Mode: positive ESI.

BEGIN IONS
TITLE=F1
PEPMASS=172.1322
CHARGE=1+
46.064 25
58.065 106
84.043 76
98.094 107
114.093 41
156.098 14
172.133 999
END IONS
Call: C9H18NO2+; most likely C9H17NO2 as [M+H]+. No structure assigned. Observed at 14.2 min.
Structure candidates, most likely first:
- ethyl (3S)-1-methylpiperidine-3-carboxylate, CCOC(=O)C1CCCN(C)C1 as [M+H]+: 14%
- ethyl 1,1-dimethylpyrrolidin-1-ium-2-carboxylate, CCOC(=O)C1CCC[N+]1(C)C as [M]+: 8%
- not listed: 78%
Annotated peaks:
- 172.133 precursor
- 84.043 C4H6NO+ loss of C5H12O
- 58.065 C3H8N+ loss of C6H10O2
- 46.064 C2H8N+ loss of C7H10O2

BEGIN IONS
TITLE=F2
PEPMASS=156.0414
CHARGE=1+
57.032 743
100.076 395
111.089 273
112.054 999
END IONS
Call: Ion formula probably C3H11NO4P+. Observed at 14.5 min.

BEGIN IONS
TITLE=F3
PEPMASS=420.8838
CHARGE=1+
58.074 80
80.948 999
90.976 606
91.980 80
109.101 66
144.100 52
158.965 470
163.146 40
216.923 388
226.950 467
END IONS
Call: Reads as inorganic or metal-containing ion. Observed at 14.5 min.

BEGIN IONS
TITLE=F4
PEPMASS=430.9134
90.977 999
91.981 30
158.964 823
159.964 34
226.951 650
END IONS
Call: Probably not a sample metabolite as such: salt cluster ion, C6H6O12Na7+. Observed at 14.6 min.

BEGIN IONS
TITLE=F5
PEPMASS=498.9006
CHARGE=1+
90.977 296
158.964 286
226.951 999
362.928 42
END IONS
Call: Reads as inorganic or metal-containing ion. Observed at 14.7 min.

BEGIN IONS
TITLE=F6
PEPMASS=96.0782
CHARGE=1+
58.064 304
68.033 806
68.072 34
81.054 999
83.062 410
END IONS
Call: Ion formula probably C4H11NNa+. Observed at 14.8 min.
Structure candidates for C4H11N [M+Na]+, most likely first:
- Diethylamine, CCNCC: 37%
- not listed: 63%
Annotated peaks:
- 58.064 C3H8N+ loss of CH3Na

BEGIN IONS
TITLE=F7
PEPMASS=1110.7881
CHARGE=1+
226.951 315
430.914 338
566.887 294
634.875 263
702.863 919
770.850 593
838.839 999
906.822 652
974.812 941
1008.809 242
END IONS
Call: Probably not a sample metabolite as such: salt cluster ion, C16H12O28F6Na15+. Observed at 15.0 min.

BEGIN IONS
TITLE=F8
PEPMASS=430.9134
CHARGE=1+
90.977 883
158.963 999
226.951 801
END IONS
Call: Probably not a sample metabolite as such: salt cluster ion, C6H6O12Na7+. Observed at 15.1 min.

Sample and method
Source: Homo sapiens
Acquired on: 6545 Q-TOF LC/MS
Study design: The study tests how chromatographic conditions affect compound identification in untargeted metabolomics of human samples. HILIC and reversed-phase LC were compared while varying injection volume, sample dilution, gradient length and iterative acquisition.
Sample metadata: dose: 12 uL injection
Project: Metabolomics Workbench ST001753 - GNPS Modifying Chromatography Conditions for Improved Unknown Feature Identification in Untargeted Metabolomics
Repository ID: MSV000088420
